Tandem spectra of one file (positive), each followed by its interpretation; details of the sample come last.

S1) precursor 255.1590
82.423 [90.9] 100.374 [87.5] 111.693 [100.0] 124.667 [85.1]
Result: Ion formula probably C14H23O4+. Another ion of the same compound would help confirm this. Much of the strong signal is not assigned to this ion. The spectrum may be mixed. Eluted at 12.3 min. Energy setting: 30.

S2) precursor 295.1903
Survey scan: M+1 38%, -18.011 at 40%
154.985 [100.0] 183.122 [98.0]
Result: Ion formula probably C17H27O4+. A better scan would help confirm this. Much of the strong signal is not assigned to this ion. Eluted at 12.3 min. Energy setting: 30.

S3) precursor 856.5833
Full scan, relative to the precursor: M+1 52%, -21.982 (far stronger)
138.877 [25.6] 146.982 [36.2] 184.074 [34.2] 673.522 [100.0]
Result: The ion is C48H84NNaO8P+. Another ion of the same compound would help confirm this. Eluted at 12.3 min. Energy setting: 30.

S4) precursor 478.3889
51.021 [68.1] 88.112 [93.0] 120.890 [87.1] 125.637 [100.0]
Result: Ion formula probably C29H52NO4+. Much of the strong signal is not assigned to this ion. The spectrum may be mixed. Eluted at 12.3 min. Energy setting: 30.

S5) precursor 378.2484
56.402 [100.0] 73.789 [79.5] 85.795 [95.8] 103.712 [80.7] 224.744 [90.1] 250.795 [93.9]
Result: Ion formula probably C18H36NO7+. A better scan would help confirm this. Much of the strong signal is not assigned to this ion. The spectrum may be mixed. Eluted at 12.3 min. Energy setting: 30.

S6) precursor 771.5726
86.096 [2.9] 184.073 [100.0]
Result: [M+H]+ of C43H80NO8P; a weak lead is PE-NMe2(18:2(9Z,12Z)/18:1(9Z)), CCCCCC=CCC=CCCCCCCCC(=O)OCC(COP(=O)(O)OCCN(C)C)OC(=O)CCCCCCCC=CCCCCCCCC or something close to it. What was isolated is the M+1 isotope of that ion. Confidence 0.52. The spectrum may be mixed. Eluted at 12.3 min. Energy setting: 30.

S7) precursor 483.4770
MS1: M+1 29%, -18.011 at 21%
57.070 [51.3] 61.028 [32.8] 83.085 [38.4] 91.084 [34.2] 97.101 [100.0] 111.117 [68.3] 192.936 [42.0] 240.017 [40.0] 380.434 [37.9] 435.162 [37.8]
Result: Ion formula probably C31H63O3+. A better scan would help confirm this. Confidence 0.86. Eluted at 12.3 min. Energy setting: 30.
Fragment ions: 57.070 C4H9+; 61.028 C2H5O2+; 83.085 C6H11+; 97.101 C7H13+; 111.117 C8H15+
Structure candidates for C31H62O3 [M+H]+, most likely first: Methyl 30-hydroxytriacontanoate, COC(=O)CCCCCCCCCCCCCCCCCCCCCCCCCCCCCO: 15%; omega-hydroxyhentriacontanoic acid, O=C(O)CCCCCCCCCCCCCCCCCCCCCCCCCCCCCCO: 7%; 2-hydroxyhentriacontanoic acid, CCCCCCCCCCCCCCCCCCCCCCCCCCCCCC(O)C(=O)O: 6%; 3-hydroxy-2,4-dimethylheptacosyl acetate, CCCCCCCCCCCCCCCCCCCCCCCC(C)C(O)C(C)COC(C)=O: 5%; 3-hydroxyhentriacontanoic acid, CCCCCCCCCCCCCCCCCCCCCCCCCCCCC(O)CC(=O)O: 5%; none of these: 62%

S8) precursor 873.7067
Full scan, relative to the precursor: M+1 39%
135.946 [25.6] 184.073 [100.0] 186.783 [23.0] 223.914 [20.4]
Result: Ion formula probably C49H98N2O8P+. Eluted at 12.3 min. Energy setting: 30.
Fragment ions: 184.073 C5H15NO4P+

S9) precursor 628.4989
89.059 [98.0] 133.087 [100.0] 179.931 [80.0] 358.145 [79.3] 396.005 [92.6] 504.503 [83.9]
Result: C32H70NO10+; most likely C32H66O10 as [M+NH4]+. No structure assigned. Eluted at 12.3 min. Energy setting: 30.

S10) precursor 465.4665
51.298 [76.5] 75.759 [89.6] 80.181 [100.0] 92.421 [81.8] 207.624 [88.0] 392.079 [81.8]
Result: Ion formula probably C31H61O2+. Another ion of the same compound would help confirm this. Much of the strong signal is not assigned to this ion. Eluted at 12.3 min. Energy setting: 30.

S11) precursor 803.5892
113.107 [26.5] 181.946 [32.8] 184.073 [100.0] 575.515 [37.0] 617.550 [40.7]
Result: Ion formula probably C43H84N2O9P+. Eluted at 12.3 min. Energy setting: 30.
Fragment ions: 113.107 C6H13N2+; 184.073 C5H15NO4P+; 617.550 C40H73O4+ loss of C3H11N2O5P

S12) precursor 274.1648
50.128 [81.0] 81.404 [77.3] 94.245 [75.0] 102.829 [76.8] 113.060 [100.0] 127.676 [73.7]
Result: The ion is C13H24NO5+. A better scan would help confirm this. Much of the strong signal is not assigned to this ion. Eluted at 12.4 min. Energy setting: 30.

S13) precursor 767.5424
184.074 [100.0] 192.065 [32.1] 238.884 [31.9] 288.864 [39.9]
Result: Ion formula probably C43H77NO8P+. What was isolated is the M+1 isotope of that ion. Confidence 0.84. Eluted at 12.4 min. Energy setting: 30.

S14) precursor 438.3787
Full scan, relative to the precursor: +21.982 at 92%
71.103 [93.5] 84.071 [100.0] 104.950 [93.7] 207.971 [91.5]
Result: Ion formula probably C23H52NO6+. A better scan would help confirm this. Much of the strong signal is not assigned to this ion. Eluted at 12.4 min. Energy setting: 30.

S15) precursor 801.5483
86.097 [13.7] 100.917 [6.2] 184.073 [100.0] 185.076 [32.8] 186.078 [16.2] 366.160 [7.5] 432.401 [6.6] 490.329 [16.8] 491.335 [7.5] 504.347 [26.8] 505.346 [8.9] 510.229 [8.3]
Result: Ion formula probably C43H79NO10P+. Eluted at 12.4 min. Energy setting: 30.

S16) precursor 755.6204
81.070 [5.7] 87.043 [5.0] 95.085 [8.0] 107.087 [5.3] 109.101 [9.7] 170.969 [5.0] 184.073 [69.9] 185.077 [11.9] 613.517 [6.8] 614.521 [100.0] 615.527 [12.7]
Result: By mass alone: 109.101 C8H13+, 95.085 C7H11+, 81.070 C6H9+. The spectrum may be mixed. Eluted at 12.4 min. Energy setting: 30.

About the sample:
Sample origin: Caenorhabditis elegans
Acquired on: Thermo Orbitrap ID-X Tribrid
This injection: material: whole worms (day 1 adults); genotype: wild type; medium: NGM plates with OP50, 51 mM NaCl; time: day 1 adult; method: positive mode lipidomics, C18; chromatography: Reversed phase; Thermo Accucore Vanquish C18+ UHPLC (100 x 2.1mm, 1.5um)
Project: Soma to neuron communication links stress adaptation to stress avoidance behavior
